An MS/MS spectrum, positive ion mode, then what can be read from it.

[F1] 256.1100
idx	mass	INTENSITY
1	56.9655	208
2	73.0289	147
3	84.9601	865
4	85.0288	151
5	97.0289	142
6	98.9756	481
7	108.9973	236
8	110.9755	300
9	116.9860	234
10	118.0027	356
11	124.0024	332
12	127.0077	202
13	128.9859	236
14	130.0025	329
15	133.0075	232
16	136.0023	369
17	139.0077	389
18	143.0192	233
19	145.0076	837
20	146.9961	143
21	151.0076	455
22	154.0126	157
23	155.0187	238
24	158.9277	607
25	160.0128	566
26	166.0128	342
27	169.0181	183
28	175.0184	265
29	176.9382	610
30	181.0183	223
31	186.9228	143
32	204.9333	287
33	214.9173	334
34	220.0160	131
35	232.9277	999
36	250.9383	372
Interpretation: Reads as inorganic or metal-containing ion. This scan alone may not settle the call. (p = 0.78). Elutes at 0.2 min.

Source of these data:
Source given for the study: chemicals
Acquired on: Q Exactive Plus
Time: 10080 min
Setting: Metal surface
Dose: 0.00005 uM
Material: hydroxybupropion
Title: Swabbing Project Massive Documents data
Keywords: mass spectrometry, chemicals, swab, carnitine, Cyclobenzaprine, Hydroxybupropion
